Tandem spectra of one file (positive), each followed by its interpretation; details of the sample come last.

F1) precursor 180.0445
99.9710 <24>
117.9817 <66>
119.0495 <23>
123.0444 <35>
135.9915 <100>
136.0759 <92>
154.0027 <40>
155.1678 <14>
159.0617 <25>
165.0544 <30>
No formula scored well. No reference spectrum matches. RT 18.8 min. CE 35.

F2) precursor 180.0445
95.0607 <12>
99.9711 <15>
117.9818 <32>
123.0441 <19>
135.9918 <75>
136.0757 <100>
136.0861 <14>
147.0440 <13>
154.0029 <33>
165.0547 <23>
No formula scored well. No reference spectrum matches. The spectrum may be mixed. RT 17.8 min. CE 35.

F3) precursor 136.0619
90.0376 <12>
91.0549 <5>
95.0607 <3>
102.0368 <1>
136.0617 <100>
Best ion formula, uncertain: C5H6N5+. Possibly formed in the source. The spectrum may be mixed. RT 17.4 min. CE 35.

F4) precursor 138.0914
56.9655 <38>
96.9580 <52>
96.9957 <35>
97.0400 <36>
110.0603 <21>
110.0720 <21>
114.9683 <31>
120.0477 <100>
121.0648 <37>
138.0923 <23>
Ion C8H12NO+, likely [M+H]+ of C8H11NO; structure open. The spectrum may be mixed. RT 18.8 min. CE 35.

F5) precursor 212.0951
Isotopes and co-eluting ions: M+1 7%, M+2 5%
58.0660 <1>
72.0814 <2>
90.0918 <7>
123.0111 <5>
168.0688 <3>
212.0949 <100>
Composition C7H18NO4S+; not identified further. Likely class: Organic sulfonic acids and derivatives. Confidence 1.00. RT 18.9 min. CE 35.
Candidates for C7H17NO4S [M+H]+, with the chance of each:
- C[N+](C)(CCO)CCCS(=O)(=O)[O-]: 30%
- other: 70%
Annotated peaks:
- 58.0660 = C3H8N+
- 72.0814 = C4H10N+
- 90.0918 = C4H12NO+
- 123.0111 = C3H7O3S+ (C4H11NO lost)
- 168.0688 = C5H14NO3S+ (C2H4O lost)
- 212.0949 = C7H18NO4S+ (precursor)

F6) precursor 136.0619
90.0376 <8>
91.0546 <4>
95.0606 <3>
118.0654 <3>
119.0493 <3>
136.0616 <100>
Best ion formula, uncertain: C5H6N5+. The spectrum may be mixed. RT 16.6 min. CE 35.

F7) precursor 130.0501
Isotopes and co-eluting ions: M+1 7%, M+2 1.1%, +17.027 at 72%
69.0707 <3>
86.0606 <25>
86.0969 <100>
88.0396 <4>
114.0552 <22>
Best ion formula, uncertain: C5H8NO3+. Much of the strong signal is not assigned to this ion. RT 18.3 min. CE 35.

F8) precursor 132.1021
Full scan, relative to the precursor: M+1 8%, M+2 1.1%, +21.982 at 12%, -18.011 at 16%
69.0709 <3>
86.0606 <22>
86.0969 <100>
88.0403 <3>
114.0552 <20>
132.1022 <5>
[M+H]+ of C6H13NO2; a weak lead is Isoleucine, CCC(C)C(N)C(=O)O or something close to it. Likely class: Carboxylic acids and derivatives. Confidence 0.51. RT 17.7 min. CE 35.
Candidates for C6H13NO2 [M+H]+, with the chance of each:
- Isoleucine, CCC(C)C(N)C(=O)O: 51%
- Leucine, CC(C)CC(N)C(=O)O: 9%
- Norleucine, CCCCC(N)C(=O)O: 3%
- other: 37%
Annotated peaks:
- 86.0606 = C4H8NO+ (C2H6O lost)
- 86.0969 = C5H12N+ (CH2O2 lost)
- 132.1022 = C6H14NO2+ (precursor)

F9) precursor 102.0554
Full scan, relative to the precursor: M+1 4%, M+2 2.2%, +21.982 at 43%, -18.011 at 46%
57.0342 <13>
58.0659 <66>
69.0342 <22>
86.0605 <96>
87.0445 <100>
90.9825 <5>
Composition C4H8NO2+; not identified further. RT 16.5 min. CE 35.

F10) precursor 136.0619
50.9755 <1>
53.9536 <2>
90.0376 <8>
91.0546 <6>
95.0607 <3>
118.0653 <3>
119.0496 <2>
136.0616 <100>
Best ion formula, uncertain: C5H6N5+. The spectrum may be mixed. RT 18.2 min. CE 35.

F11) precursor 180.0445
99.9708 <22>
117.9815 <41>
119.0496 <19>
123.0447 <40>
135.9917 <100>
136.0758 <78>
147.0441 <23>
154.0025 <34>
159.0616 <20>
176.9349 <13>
No formula scored well. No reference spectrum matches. The spectrum may be mixed. RT 18.4 min. CE 35.

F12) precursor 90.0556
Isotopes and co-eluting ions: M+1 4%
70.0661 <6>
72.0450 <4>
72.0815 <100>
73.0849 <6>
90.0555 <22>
Composition C3H8NO2+; not identified further. Much of the strong signal is not assigned to this ion. RT 18.6 min. CE 35.

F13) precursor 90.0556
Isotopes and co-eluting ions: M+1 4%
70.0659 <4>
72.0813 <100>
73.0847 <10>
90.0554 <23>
Composition C3H8NO2+; not identified further. Much of the strong signal is not assigned to this ion. RT 18.0 min. CE 35.

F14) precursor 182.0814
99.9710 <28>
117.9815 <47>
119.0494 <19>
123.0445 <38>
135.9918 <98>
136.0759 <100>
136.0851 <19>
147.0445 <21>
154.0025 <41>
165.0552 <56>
Ion C9H12NO3+, likely [M+H]+ of C9H11NO3; structure open. Much of the strong signal is not assigned to this ion. The spectrum may be mixed. RT 16.8 min. CE 35.

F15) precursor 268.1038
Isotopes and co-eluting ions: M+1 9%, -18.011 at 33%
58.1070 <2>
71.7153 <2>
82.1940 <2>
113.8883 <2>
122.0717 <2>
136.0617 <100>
Composition C10H14N5O4+; not identified further. Confidence 0.99. RT 16.6 min. CE 35.
Annotated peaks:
- 136.0617 = C5H6N5+

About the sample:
Organism or sample type: Saccharomyces cerevisiae
Mass spectrometer: Thermo Q Exactive Orbitrap
Preparation in this study: Cells washed with ammonium acetate, extracted in 80% methanol at -80C, dried and reconstituted in 50% acetonitrile; HILIC (ZIC-pHILIC, pH 9.7) on Vanquish UHPLC with Q Exactive, polarity switching, full scan 70-1000.
Medium: yeast Synthetic Complete Medium
Genotype: histone H3 H113N mutant
Extract: 80% methanol
Material: yeast cells
Dataset: A pathogenic role for histone H3 copper reductase activity in a yeast model of Friedreich’s Ataxia
